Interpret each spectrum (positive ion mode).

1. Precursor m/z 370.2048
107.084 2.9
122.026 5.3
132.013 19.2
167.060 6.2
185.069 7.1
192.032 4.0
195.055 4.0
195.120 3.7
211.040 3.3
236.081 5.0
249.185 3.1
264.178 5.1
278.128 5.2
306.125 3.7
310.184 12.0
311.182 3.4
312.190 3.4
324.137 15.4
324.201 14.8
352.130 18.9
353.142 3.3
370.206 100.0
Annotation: Best ion formula, uncertain: C19H32NO4S+. This scan alone may not settle the call. RT = 4.8 min

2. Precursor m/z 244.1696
84.884 1.0
111.965 0.9
124.878 0.9
144.086 0.7
153.043 0.7
158.058 0.7
159.068 15.5 C10H9NO+•
160.048 0.7
160.076 5.1 C10H10NO+ (C6H12 lost)
161.080 0.7
172.074 5.3
173.084 3.1 C11H11NO+•
174.092 0.8
176.073 0.7
177.031 0.7
177.163 0.7 C13H21+ (C3HNO lost)
203.103 0.8
207.164 0.8
228.232 1.5
233.107 0.8
242.153 0.8
244.170 100.0 C16H22NO+ precursor
Annotation: Ion C16H22NO+, likely [M+H]+ of C16H21NO; structure open. This scan alone may not settle the call. RT = 4.8 min

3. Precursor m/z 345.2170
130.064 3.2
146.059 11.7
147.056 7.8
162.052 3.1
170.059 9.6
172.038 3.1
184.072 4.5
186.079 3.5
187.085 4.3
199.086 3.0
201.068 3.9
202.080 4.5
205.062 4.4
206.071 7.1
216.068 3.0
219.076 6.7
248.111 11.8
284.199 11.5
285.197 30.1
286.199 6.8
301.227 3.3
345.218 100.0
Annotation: Best ion formula, uncertain: C20H29N2O3+. This scan alone may not settle the call. RT = 4.9 min

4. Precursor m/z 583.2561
124.084 6.4
126.089 4.0
177.112 4.5
196.097 4.5 C10H14NO3+
215.118 4.7 C13H15N2O+
225.102 5.4 C14H13N2O+
238.106 6.0 C12H16NO4+
265.137 4.1
269.128 6.1 C16H17N2O2+
270.135 4.5
295.122 4.1 C21H15N2+
297.123 65.6 C17H17N2O3+
298.126 14.0
299.137 6.6 C17H19N2O3+
421.199 3.9 C26H29O5+ (C7H6N4O lost)
461.191 4.5
551.382 3.9
558.288 4.6
580.326 5.5
581.298 5.1
581.329 6.4
583.255 100.0 C33H35N4O6+ precursor
Annotation: Ion C33H35N4O6+, likely [M+H]+ of C33H34N4O6; structure open. RT = 4.9 min

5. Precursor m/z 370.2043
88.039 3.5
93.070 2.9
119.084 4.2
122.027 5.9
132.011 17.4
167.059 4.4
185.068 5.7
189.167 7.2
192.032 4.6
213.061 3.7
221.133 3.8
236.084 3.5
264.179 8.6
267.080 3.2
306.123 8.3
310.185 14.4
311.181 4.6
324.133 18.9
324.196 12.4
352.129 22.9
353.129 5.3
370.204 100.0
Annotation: Best ion formula, uncertain: C19H32NO4S+. This scan alone may not settle the call. RT = 4.8 min

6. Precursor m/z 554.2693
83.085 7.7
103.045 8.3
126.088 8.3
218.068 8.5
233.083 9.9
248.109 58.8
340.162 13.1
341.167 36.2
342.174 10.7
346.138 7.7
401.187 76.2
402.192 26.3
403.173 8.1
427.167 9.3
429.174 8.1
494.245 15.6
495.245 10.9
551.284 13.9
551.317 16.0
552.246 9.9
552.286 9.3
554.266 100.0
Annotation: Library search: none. No formula scored well. Neutral losses: C2H4O2 to 494.245. By mass alone: 83.085 C6H11+. RT = 5.0 min

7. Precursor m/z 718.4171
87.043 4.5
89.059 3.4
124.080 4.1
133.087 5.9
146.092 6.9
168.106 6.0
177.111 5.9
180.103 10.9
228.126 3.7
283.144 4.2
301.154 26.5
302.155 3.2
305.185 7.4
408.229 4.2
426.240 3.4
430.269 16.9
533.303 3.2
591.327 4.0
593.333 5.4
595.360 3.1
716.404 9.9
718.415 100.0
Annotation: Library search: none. No formula scored well. By mass alone: 146.092 C5H12N3O2+. RT = 4.9 min

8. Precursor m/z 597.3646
126.089 3.6
180.102 100.0 C10H14NO2+
181.104 18.0
303.169 3.7
305.187 33.4 C20H23N3+•
306.191 4.7
307.194 3.5
595.303 3.4
595.351 5.7
597.369 12.1 C33H49N4O6+ precursor
Annotation: [M+H]+ of C33H48N4O6, probably Stercobilinogen, CCC1C(=O)NC(Cc2[nH]c(Cc3[nH]c(CC4NC(=O)C(C)C4CC)c(C)c3CCC(=O)O)c(CCC(=O)O)c2C)C1C. Class: Tetrapyrroles and derivatives. RT = 4.9 min.
Chance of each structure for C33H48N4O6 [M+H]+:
- Stercobilinogen, CCC1C(=O)NC(Cc2[nH]c(Cc3[nH]c(CC4NC(=O)C(C)C4CC)c(C)c3CCC(=O)O)c(CCC(=O)O)c2C)C1C (72%)
- something else (28%)

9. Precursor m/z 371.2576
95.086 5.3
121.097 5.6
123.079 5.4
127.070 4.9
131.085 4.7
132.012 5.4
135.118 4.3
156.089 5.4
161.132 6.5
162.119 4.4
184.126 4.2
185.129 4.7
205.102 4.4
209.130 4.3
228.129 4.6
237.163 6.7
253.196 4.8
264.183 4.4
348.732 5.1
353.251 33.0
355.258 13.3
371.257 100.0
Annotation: Best ion formula, uncertain: C24H35O3+. RT = 4.8 min

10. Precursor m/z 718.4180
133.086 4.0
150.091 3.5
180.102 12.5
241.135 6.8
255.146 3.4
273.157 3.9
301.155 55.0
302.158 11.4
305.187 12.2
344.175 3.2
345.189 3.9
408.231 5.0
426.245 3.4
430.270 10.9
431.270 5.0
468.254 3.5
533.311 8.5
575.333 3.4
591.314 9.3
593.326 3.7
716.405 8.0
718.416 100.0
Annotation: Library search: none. No formula scored well. By mass alone: 133.086 C6H13O3+. RT = 4.8 min

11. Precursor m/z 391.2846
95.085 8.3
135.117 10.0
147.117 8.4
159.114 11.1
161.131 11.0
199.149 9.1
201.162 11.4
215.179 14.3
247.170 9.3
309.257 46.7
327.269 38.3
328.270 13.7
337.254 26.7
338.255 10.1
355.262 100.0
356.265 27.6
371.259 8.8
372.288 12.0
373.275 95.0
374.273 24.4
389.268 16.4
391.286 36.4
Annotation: Ion formula C24H39O4+; adduct and structure open. This scan alone may not settle the call. RT = 5.0 min

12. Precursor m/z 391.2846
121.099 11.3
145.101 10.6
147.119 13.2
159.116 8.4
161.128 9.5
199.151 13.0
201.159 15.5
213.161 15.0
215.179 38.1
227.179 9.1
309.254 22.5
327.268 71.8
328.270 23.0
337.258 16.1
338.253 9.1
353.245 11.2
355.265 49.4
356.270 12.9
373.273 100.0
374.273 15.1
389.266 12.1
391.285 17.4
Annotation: Ion formula C24H39O4+; adduct and structure open. This scan alone may not settle the call. RT = 4.9 min

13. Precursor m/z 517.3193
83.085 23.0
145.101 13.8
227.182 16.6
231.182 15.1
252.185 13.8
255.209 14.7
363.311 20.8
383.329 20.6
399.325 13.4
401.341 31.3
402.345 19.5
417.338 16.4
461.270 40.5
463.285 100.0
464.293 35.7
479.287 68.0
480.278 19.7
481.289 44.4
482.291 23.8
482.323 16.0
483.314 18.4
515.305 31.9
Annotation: Best ion formula, uncertain: C27H49O7S+. RT = 4.7 min

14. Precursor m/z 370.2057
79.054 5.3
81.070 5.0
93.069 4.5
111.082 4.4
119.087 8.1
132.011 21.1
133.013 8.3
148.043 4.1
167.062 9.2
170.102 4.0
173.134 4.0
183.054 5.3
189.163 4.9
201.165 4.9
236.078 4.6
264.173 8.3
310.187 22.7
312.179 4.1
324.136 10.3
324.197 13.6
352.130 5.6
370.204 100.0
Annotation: Best ion formula, uncertain: C19H32NO4S+. This scan alone may not settle the call. RT = 4.8 min

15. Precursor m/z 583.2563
131.070 14.4 C6H11O3+
133.086 9.8
182.094 3.3
203.126 3.5
210.107 3.4
225.103 3.3
227.122 3.2
237.102 5.3 C15H13N2O+
239.119 3.5
256.122 3.5
257.135 3.3
266.057 8.1
279.114 6.2
297.124 89.8 C20H15N3+•
298.123 9.3 C21H16NO+
299.141 9.4
361.156 3.2
372.820 6.3
435.186 3.4
524.237 3.9
581.337 3.7
583.255 100.0 C33H35N4O6+ precursor
Annotation: Best ion formula, uncertain: C33H35N4O6+. RT = 4.9 min

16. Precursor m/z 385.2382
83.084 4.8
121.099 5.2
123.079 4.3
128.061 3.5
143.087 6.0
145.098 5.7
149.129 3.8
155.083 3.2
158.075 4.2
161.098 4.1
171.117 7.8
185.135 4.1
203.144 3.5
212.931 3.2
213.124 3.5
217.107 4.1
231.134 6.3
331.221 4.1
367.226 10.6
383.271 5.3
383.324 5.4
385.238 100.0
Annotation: Ion formula C24H33O4+; adduct and structure open. This scan alone may not settle the call. RT = 4.8 min

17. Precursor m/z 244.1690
98.095 0.7
118.064 1.0 C8H8N+ (C8H14O lost)
128.052 0.8
130.065 0.9 C9H8N+ (C7H14O lost)
150.060 0.9
158.120 0.8
159.068 19.5 C10H9NO+•
160.071 2.2
171.028 1.2
172.075 8.0 C11H10NO+ (C5H12 lost)
173.076 1.4
186.967 0.8
187.092 0.7
188.102 0.8
201.171 0.7
203.109 0.9
226.213 0.9
227.198 0.7
227.217 1.0
232.123 1.6
242.291 1.3
244.169 100.0 C16H22NO+ precursor
Annotation: Ion C16H22NO+, likely [M+H]+ of C16H21NO; structure open. This scan alone may not settle the call. RT = 4.8 min

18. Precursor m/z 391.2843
95.084 19.7 C7H11+
109.101 21.9 C8H13+
117.069 12.6 C9H9+
121.103 17.4
133.104 15.5
145.109 15.1
147.118 14.5
149.133 17.0
159.113 11.6
161.127 11.8
177.129 16.8
199.146 15.5
215.177 13.2
216.181 12.6
309.257 42.8 C23H33+ (CH6O4 lost)
327.267 76.2 C23H35O+ (CH2O2 + H2O lost)
337.252 28.6 C24H33O+ (3 H2O lost)
355.263 62.7 C24H35O2+ (2 H2O lost)
371.258 17.0
373.273 100.0 C24H37O3+ (H2O lost)
374.280 24.0 C24H38O3+•
389.271 45.6
Annotation: Tentatively 12-Ketolithocholic acid, CC(CCC(=O)O)C1CCC2C3CCC4CC(O)CCC4(C)C3CC(=O)C12C or a related isomer (C24H38O4, [M+H]+). Class: Steroids and steroid derivatives. RT = 5.0 min.
Chance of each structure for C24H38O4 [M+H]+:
- 12-Ketolithocholic acid, CC(CCC(=O)O)C1CCC2C3CCC4CC(O)CCC4(C)C3CC(=O)C12C (16%)
- 3beta-Hydroxy-11-oxo-5beta-cholan-24-oic Acid, CC(CCC(=O)O)C1CCC2C3CCC4CC(O)CCC4(C)C3C(=O)CC12C (5%)
- 3a,7k-chenodeoxy-cholic-acid, CC(CCC(=O)O)C1CCC2C3C(=O)CC4CC(O)CCC4(C)C3CCC12C (4%)
- something else (75%)

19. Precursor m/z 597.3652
180.102 100.0 C10H14NO2+
181.104 9.7
303.173 9.3 C22H23O+
305.185 34.0 C17H25N2O3+
306.188 3.8
470.276 3.0
595.346 4.6
597.365 10.7 C33H49N4O6+ precursor
Annotation: [M+H]+ of C33H48N4O6; best candidate, uncertain: Stercobilinogen, CCC1C(=O)NC(Cc2[nH]c(Cc3[nH]c(CC4NC(=O)C(C)C4CC)c(C)c3CCC(=O)O)c(CCC(=O)O)c2C)C1C. Class: Tetrapyrroles and derivatives. RT = 4.9 min.
Chance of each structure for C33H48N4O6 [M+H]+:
- Stercobilinogen, CCC1C(=O)NC(Cc2[nH]c(Cc3[nH]c(CC4NC(=O)C(C)C4CC)c(C)c3CCC(=O)O)c(CCC(=O)O)c2C)C1C (54%)
- something else (46%)

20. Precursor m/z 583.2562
126.091 4.4 C7H12NO+
133.084 3.4
167.074 3.8
177.115 4.2
201.126 4.7
211.094 3.5
251.118 4.8 C16H15N2O+
256.130 3.5
270.134 3.9
271.147 3.9 C21H19+
297.125 54.6 C20H15N3+•
298.127 10.9
299.139 8.5 C17H19N2O3+
300.145 4.8
326.134 5.6 C14H20N3O6+
375.246 3.8
551.399 3.6
580.222 5.1
580.395 5.1
581.261 3.9
581.331 5.3
583.254 100.0 C33H35N4O6+ precursor
Annotation: Best ion formula, uncertain: C33H35N4O6+. RT = 4.9 min

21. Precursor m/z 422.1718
145.102 5.5
180.081 6.3
201.162 6.7
203.184 5.5
205.074 15.3
206.084 8.8 C14H10N2+•
235.087 8.0
263.082 54.0 C16H11N2O2+ (C7H13NO3 lost)
264.082 19.3
281.091 11.5 C16H13N2O3+ (C7H11NO2 lost)
291.076 16.6 C17H11N2O3+ (C6H13NO2 lost)
296.147 6.7
309.088 29.0 C20H11N3O+•
359.262 6.4
367.305 7.9
376.164 9.0 C22H22N3O3+ (CH2O2 lost)
385.304 7.8
386.312 5.8
403.311 5.6
405.265 6.6
420.267 5.4
422.169 100.0 C23H24N3O5+ precursor
Annotation: Ion C23H24N3O5+, likely [M+H]+ of C23H23N3O5; structure open. RT = 5.0 min

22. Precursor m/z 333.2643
83.084 9.1
85.063 21.0
91.053 11.7 C7H7+
93.070 9.1 C7H9+
109.102 25.8
114.105 8.9
127.112 10.4 C8H15O+
135.117 13.5 C10H15+ (C8H22O5 lost)
139.111 14.5 C9H15O+ (C9H22O4 lost)
147.115 10.8
153.090 15.8
153.127 10.2 C10H17O+ (C8H20O4 lost)
169.122 11.3 C10H17O2+ (C8H20O3 lost)
181.123 13.7 C11H17O2+ (C7H20O3 lost)
183.136 10.6
195.139 14.5
227.194 8.7
261.225 17.8
262.227 15.6
279.230 100.0 C18H31O2+ (3 H2O lost)
280.234 22.8
297.236 18.2
Annotation: Best ion formula, uncertain: C18H37O5+. RT = 4.9 min

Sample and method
Sample origin: Homo sapiens
Instrument: maXis impact HD
Run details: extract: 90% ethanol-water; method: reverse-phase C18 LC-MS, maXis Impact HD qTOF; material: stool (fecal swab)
Project: American Gut Phase 1 - Metabolomics
